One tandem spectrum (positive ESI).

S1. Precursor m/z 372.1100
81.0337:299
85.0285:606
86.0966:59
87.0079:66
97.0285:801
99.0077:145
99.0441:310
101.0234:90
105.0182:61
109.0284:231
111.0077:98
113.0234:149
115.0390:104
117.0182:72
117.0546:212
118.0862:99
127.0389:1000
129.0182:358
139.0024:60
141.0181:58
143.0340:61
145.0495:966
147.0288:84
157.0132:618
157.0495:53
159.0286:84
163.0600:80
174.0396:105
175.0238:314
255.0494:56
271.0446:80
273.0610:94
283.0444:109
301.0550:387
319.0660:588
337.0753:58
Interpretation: Low-mass fragments fit 118.0862 C5H12NO2+, 117.0546 C5H9O3+, 115.0390 C5H7O3+, 113.0234 C5H5O3+, 111.0077 C5H3O3+, 109.0284 C6H5O2+, 105.0182 C3H5O4+, 101.0234 C4H5O3+, 99.0077 C4H3O3+, 97.0285 C5H5O2+, 87.0079 C3H3O3+, 86.0966 C5H12N+, 85.0285 C4H5O2+, 81.0337 C5H5O+. Formula: undetermined. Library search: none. RT 33 s.

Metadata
Sample origin: Serratia plymuthica
Acquired on: Q-Exactive
Preparation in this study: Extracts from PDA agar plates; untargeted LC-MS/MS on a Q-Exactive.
Treatment: monoculture
Medium: PDA agar
Title: Fusarium - Serratia Interaction
